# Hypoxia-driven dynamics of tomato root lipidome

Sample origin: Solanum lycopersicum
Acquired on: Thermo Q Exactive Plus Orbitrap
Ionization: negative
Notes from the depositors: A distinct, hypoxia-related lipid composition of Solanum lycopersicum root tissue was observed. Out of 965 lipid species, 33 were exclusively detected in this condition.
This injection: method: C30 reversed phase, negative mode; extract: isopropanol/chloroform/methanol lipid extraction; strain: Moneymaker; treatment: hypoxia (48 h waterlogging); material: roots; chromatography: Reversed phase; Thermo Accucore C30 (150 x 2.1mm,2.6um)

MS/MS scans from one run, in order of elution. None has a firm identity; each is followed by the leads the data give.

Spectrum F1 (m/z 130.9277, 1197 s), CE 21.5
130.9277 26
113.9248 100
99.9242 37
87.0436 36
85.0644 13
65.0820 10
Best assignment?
Likely inorganic or metal-containing ion.

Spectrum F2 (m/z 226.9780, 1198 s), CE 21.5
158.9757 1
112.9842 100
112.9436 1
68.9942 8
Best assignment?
Likely inorganic or metal-containing ion. This scan alone may not settle the call.

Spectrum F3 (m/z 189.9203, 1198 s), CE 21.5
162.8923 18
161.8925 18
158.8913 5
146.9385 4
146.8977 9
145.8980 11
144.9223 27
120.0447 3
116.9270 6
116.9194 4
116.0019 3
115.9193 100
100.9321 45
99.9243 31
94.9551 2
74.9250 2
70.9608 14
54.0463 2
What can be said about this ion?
Likely inorganic or metal-containing ion.

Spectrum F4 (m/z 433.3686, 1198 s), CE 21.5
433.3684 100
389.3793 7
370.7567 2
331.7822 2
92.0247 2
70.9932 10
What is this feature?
Best ion formula, uncertain: C28H49O3-.

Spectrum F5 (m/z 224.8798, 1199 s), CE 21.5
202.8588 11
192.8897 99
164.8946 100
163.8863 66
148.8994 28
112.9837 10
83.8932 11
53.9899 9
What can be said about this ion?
Likely inorganic or metal-containing ion.

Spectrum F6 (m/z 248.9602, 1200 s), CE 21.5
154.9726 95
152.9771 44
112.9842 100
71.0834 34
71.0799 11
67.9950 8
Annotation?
Likely inorganic or metal-containing ion.

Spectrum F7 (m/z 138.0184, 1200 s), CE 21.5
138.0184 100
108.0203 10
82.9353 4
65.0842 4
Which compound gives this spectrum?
Likely inorganic or metal-containing ion. This scan alone may not settle the call.

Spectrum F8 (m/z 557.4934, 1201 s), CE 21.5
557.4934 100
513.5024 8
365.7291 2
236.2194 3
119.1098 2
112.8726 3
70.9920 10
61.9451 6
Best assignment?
Best ion formula, uncertain: C37H65O3-. This scan alone may not settle the call.

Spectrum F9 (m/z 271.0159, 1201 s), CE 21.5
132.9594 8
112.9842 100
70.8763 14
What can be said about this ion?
Likely inorganic or metal-containing ion. This scan alone may not settle the call.

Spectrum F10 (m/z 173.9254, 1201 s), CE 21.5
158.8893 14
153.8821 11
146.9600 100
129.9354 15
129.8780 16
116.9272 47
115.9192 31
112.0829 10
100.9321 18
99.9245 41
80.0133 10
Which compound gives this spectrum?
Likely inorganic or metal-containing ion.

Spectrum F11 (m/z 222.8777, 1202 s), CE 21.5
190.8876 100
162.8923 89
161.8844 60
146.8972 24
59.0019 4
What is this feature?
Likely inorganic or metal-containing ion.

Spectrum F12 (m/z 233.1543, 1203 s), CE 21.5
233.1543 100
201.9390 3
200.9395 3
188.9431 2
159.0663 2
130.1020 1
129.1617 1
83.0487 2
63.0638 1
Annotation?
Likely inorganic or metal-containing ion. This scan alone may not settle the call.

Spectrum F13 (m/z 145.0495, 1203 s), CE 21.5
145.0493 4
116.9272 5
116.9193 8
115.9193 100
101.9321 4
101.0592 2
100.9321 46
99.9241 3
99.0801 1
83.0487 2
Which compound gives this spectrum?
Likely inorganic or metal-containing ion. The spectrum may be mixed.

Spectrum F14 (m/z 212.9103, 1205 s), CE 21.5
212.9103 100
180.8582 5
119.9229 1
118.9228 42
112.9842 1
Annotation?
Likely inorganic or metal-containing ion.

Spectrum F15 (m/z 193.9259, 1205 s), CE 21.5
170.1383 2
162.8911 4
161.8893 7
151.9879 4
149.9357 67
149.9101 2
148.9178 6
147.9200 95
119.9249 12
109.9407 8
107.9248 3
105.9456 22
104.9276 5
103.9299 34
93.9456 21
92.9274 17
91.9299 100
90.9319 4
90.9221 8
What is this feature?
Likely inorganic or metal-containing ion.

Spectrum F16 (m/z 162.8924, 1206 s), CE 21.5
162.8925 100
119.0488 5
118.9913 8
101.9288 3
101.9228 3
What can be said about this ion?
Likely inorganic or metal-containing ion. This scan alone may not settle the call.

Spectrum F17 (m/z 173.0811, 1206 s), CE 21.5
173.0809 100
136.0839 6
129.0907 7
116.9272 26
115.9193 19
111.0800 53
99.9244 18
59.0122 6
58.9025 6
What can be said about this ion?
Likely inorganic or metal-containing ion. This scan alone may not settle the call.

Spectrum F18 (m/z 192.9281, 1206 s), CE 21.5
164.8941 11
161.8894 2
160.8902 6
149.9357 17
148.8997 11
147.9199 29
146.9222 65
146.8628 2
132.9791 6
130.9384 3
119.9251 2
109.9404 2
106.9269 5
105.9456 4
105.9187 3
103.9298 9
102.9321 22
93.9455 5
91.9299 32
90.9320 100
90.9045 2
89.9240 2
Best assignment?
Likely inorganic or metal-containing ion.

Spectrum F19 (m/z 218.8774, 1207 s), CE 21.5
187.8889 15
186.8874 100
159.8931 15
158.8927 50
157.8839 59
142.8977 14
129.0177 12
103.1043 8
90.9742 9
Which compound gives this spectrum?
Likely inorganic or metal-containing ion.

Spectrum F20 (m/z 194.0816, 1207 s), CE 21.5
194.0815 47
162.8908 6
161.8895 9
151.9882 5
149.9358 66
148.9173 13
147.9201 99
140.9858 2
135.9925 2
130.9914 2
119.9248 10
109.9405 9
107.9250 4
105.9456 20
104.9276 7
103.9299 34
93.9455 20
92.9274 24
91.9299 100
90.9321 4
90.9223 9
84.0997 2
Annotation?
Likely inorganic or metal-containing ion. The spectrum may be mixed.

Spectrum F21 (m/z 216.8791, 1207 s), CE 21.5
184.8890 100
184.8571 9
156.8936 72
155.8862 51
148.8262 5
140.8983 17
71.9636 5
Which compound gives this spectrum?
Likely inorganic or metal-containing ion.

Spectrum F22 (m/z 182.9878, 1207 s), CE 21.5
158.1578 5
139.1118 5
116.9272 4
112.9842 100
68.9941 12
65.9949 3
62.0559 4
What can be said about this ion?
Likely inorganic or metal-containing ion. This scan alone may not settle the call.
